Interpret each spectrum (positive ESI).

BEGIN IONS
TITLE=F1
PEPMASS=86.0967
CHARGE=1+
86.0972 41 C5H12N+ (precursor)
68.9341 12
67.9347 9
59.0116 18
58.9951 20
58.0649 51 C3H8N+ loss of C2H4
57.9880 17
57.0573 11
56.9350 19
56.0501 48 C3H6N+ loss of C2H6
55.9571 15
44.9920 18
44.0505 77
44.0123 15
43.0546 66 C3H7+ loss of C2H5N
42.0342 11 C2H4N+ loss of C3H8
41.0393 100 C3H5+ loss of C2H7N
40.9704 47
END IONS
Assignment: Best ion formula, uncertain: C5H12N+. Estimated probability 0.68.

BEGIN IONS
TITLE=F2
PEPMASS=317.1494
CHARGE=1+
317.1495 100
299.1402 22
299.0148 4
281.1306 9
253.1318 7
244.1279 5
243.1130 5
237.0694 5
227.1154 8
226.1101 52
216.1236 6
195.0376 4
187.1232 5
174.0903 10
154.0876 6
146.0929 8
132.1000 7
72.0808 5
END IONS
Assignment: Mass differences fit CH2O2 + H2O to 253.1318. Low-mass fragments fit 72.0808 C4H10N+.

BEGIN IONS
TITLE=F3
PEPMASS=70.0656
70.0651 100 C4H8N+ (precursor)
68.0485 5
55.1433 1
55.0413 5
53.0385 16 C4H5+ loss of NH3
51.0218 2
50.5602 1
43.0543 21 C3H7+ loss of HCN
42.0431 9
41.9877 1
41.0372 4
END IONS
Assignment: Likely formula C4H7N ([M+H]+, ion C4H8N+). Estimated probability 0.80.

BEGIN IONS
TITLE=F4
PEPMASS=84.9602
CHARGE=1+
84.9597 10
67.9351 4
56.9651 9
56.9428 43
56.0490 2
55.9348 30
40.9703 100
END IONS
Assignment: Likely inorganic or metal-containing ion. Estimated probability 0.80.

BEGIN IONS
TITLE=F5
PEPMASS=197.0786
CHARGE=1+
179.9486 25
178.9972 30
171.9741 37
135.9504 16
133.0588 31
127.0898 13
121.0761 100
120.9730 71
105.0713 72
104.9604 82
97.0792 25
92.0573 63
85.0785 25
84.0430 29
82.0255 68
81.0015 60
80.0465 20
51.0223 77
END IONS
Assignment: Low-mass fragments fit 121.0761 C7H9N2+, 51.0223 C4H3+.

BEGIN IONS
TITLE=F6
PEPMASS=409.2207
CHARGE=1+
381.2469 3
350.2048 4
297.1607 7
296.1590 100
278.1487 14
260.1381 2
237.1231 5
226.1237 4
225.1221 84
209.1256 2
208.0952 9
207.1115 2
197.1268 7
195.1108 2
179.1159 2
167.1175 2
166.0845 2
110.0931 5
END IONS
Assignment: No annotation.

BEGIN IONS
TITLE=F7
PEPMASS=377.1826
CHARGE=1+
360.1517 42
314.1487 32 C17H20N3O3+ loss of CH5NO2
303.0960 40
263.1392 86 C14H19N2O3+
257.0923 81 C14H13N2O3+
217.1316 24
213.0872 34 C9H13N2O4+
212.1030 35 C9H14N3O3+
195.0765 36 C9H11N2O3+
184.1077 38 C8H14N3O2+
167.0810 73 C8H11N2O2+
166.0863 35 C9H12NO2+
155.0799 38
138.0550 39 C7H8NO2+
127.0868 66 C6H11N2O+
120.0807 47 C8H10N+
110.0614 54
58.0658 100 C3H8N+
END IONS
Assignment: Likely formula C18H24N4O5 ([M+H]+, ion C18H25N4O5+). Estimated probability 0.85.

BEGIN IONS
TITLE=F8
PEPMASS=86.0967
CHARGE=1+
86.0959 4 C5H12N+ (precursor)
70.0647 2
68.0478 1
58.0656 1
57.9426 2
57.0577 2
56.0492 1
44.9918 1
44.0502 100 C2H6N+ loss of C3H6
43.0548 97 C3H7+ loss of C2H5N
42.0341 4
41.0391 84 C3H5+ loss of C2H7N
40.9698 2
END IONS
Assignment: Likely formula C5H11N ([M+H]+, ion C5H12N+). Estimated probability 0.88.

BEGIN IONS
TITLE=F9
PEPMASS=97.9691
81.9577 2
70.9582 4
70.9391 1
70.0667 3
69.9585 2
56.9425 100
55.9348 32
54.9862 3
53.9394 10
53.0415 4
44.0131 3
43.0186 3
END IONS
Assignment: Likely inorganic or metal-containing ion. Estimated probability 0.80.

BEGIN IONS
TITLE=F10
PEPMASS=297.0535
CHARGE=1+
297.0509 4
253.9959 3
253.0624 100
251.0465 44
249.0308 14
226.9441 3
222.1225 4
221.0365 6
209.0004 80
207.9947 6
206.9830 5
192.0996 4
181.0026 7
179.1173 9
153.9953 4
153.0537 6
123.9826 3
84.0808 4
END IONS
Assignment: Mass differences fit CO2 to 253.0624, CH2O2 to 251.0465.

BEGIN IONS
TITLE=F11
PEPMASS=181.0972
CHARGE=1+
181.0973 100 C9H13N2O2+ (precursor)
163.0598 6
153.1026 12 C8H13N2O+ loss of CO
138.0659 3
136.9705 3
135.0651 5
134.9887 4
132.9495 4
125.0711 67 C6H9N2O+ loss of C3H4O
124.0483 11
123.0772 4
122.9684 3
111.0508 3
108.0543 6
96.0557 5
84.0448 22 C4H6NO+ loss of C5H7NO
70.0643 26 C4H8N+
43.0546 4 C3H7+
END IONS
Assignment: Composition C9H13N2O2+; not identified further. This scan alone may not settle the call. Estimated probability 0.98.

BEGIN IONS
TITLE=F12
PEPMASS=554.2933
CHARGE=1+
554.2916 100 C24H40N7O8+ (precursor)
536.2807 6 C24H38N7O7+ loss of H2O
519.1997 7
510.2278 8
496.1922 13
441.2092 6 C18H29N6O7+
437.8507 8
423.1972 10 C18H27N6O6+
417.2354 8
352.1592 18
335.1600 8 C17H23N2O5+
291.0837 6 C11H11N6O4+
244.0844 8 C13H12N2O3+•
237.1341 30 C11H17N4O2+
209.1379 38 C9H21O5+
172.1121 13 C12H14N+
110.0697 15
86.0593 8 C4H8NO+
END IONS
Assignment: Likely formula C24H39N7O8 ([M+H]+, ion C24H40N7O8+). This scan alone may not settle the call. Estimated probability 0.78.

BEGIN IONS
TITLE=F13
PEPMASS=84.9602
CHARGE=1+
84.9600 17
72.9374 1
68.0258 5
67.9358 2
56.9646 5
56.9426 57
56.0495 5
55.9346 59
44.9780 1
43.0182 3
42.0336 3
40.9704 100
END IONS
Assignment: Likely inorganic or metal-containing ion. Estimated probability 0.80.

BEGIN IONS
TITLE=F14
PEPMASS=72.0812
72.0801 22 C4H10N+ (precursor)
70.0670 2
57.0917 1
57.0581 100
56.0496 36 C3H6N+ loss of CH4
55.9563 5
55.9348 13
55.2108 2
55.0545 62 C4H7+ loss of NH3
53.0389 3
44.9914 2
43.1881 1
42.1395 2
42.1026 1
42.0341 39 C2H4N+ loss of C2H6
END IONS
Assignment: Best ion formula, uncertain: C4H10N+. The call may need more than this one scan. Estimated probability 0.56.

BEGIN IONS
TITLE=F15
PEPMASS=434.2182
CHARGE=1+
434.2169 100 C23H32NO7+ (precursor)
259.1876 4
258.1851 39 C17H24NO+
201.1271 1
199.1127 2
84.0809 1
END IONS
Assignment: Tentatively dextrorphan O-glucuronide, CN1CCC23CCCCC2C1Cc1ccc(OC2OC(C(=O)O)C(O)C(O)C2O)cc13 or a related isomer (C23H31NO7, [M+H]+). Likely class: Morphinans. Estimated probability 0.68.
Structure candidates for C23H31NO7 [M+H]+, most likely first: dextrorphan O-glucuronide, CN1CCC23CCCCC2C1Cc1ccc(OC2OC(C(=O)O)C(O)C(O)C2O)cc13 0.68 | C[N+]1(C2OC(C(=O)[O-])C(O)C(O)C2O)CCC23CCCCC2C1Cc1ccc(O)cc13 (in silico) 0.03 | not listed 0.29

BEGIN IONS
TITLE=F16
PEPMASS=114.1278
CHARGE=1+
100.9435 2
97.0666 2
86.0596 2
79.0549 4
72.9372 100
70.0662 2
69.0694 11 C5H9+ loss of C2H7N
67.9356 6
58.9951 2
57.9346 8
55.9343 4
55.0544 71 C4H7+ loss of C3H9N
53.9396 3
53.0382 2
44.0501 18 C2H6N+ loss of C5H10
44.0138 4
43.0548 94 C3H7+ loss of C4H9N
41.0393 35 C3H5+ loss of C4H11N
END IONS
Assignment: Likely formula C7H15N ([M+H]+, ion C7H16N+). Estimated probability 0.98.

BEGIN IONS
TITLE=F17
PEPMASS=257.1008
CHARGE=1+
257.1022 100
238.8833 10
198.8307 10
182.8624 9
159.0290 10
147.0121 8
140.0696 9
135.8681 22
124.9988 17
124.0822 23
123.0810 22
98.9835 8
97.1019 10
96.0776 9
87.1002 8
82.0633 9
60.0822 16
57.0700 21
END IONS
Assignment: Low-mass fragments fit 159.0290 C6H7O5+, 57.0700 C4H9+.

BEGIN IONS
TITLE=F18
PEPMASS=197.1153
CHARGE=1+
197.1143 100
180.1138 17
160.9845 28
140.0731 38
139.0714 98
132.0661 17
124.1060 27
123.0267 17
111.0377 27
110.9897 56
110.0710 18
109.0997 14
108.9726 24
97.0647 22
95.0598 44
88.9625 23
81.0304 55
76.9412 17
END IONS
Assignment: Low-mass fragments fit 110.0710 C5H8N3+, 97.0647 C6H9O+. Often a marker: 110.0710 (histidine immonium); isomers are possible.

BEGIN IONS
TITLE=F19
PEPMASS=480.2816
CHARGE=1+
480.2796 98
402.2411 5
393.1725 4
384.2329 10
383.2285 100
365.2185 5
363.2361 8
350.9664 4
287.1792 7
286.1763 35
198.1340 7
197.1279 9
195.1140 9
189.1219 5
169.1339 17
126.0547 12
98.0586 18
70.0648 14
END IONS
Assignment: Low-mass fragments fit 169.1339 C9H17N2O+, 126.0547 C6H8NO2+, 70.0648 C4H8N+.

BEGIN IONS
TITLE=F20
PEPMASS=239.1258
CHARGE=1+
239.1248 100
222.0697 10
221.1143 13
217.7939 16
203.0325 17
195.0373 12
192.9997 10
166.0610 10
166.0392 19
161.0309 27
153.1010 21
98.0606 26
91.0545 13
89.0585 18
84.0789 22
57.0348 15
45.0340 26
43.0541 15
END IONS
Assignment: Mass differences fit H2O to 221.1143. Low-mass fragments fit 45.0340 C2H5O+, 43.0541 C3H7+.

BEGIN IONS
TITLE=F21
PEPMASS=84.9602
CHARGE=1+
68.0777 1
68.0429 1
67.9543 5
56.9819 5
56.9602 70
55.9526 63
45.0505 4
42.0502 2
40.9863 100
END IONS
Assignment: Likely inorganic or metal-containing ion. Estimated probability 0.80.

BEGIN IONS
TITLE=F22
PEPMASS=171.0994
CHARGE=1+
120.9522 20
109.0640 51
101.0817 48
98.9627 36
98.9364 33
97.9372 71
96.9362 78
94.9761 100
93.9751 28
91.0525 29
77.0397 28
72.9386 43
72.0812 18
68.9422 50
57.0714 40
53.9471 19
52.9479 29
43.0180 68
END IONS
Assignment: Low-mass fragments fit 101.0817 C3H9N4+.

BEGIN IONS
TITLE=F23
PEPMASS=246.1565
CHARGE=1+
246.1548 41 C9H20N5O3+ (precursor)
229.1296 13 C9H17N4O3+ loss of NH3
186.1196 37
186.0549 32
175.1171 91
172.8607 100
158.0953 56
157.1082 21 C6H13N4O+ loss of C3H7NO2
138.0843 16
128.8710 29
116.0714 20 C5H10NO2+
114.0656 43 C4H8N3O+
85.0766 14 C4H9N2+
84.0808 14 C5H10N+
72.0812 42 C4H10N+
70.0653 81 C4H8N+
60.0563 72
44.0496 81 C2H6N+
END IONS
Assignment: Likely formula C9H19N5O3 ([M+H]+, ion C9H20N5O3+). Estimated probability 0.79.
Structure candidates for C9H19N5O3 [M+H]+, most likely first: alanylarginine, CC(N)C(=O)NC(CCCN=C(N)N)C(=O)O 0.36 | Arginylalanine, CC(NC(=O)C(N)CCCNC(=N)N)C(=O)O 0.19 | beta-Alanyl-arginine, N=C(N)NCCCC(NC(=O)CCN)C(=O)O 0.06 | not listed 0.39

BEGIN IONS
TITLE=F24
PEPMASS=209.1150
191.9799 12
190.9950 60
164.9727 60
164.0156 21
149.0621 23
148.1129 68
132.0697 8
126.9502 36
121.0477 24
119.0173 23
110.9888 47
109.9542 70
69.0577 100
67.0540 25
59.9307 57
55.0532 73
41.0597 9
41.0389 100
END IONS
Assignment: Low-mass fragments fit 67.0540 C5H7+, 41.0389 C3H5+.

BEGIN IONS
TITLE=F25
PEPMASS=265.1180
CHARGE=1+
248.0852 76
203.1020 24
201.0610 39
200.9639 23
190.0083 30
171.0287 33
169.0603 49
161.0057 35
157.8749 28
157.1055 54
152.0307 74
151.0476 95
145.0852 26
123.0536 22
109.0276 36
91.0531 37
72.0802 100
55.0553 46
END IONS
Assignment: Low-mass fragments fit 169.0603 C7H9N2O3+, 72.0802 C4H10N+.

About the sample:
Organism or sample type: Homo sapiens
MS platform: 6545 Q-TOF LC/MS
This injection: dose: 30 uL injection
Study: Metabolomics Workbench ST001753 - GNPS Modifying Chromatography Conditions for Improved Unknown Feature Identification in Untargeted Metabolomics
